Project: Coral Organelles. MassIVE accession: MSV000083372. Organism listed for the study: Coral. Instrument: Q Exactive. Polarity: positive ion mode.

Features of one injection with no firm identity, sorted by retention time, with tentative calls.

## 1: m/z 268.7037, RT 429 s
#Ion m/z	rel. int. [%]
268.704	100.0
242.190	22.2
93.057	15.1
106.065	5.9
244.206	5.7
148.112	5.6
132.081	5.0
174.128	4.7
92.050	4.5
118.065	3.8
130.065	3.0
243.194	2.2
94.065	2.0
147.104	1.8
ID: No annotation.

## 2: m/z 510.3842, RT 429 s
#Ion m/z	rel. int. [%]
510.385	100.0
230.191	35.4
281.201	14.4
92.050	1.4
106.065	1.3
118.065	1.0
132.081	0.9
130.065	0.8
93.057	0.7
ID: Tentative formulas, best first: C35H48N3+ (score 0.29, explains 96%).

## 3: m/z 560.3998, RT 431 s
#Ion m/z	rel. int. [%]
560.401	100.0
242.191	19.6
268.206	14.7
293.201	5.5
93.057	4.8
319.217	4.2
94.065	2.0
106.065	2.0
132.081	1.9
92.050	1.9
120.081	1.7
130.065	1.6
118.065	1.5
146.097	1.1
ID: Tentative composition C37H51N3Na+. Likely class: Pyridines and derivatives. This ion alone may not settle the call. Confidence 0.76.
Peaks: 92.050: C6H6N+; 93.057: C6H7N+•; 94.065: C6H8N+; 106.065: C7H8N+; 118.065: C8H8N+; 120.081: C8H10N+; 130.065: C9H8N+; 132.081: C9H10N+; 146.097: C10H12N+; 242.191: C17H24N+; 268.206: C19H26N+; 293.201: C20H25N2+; 319.217: C22H27N2+; 560.401: precursor
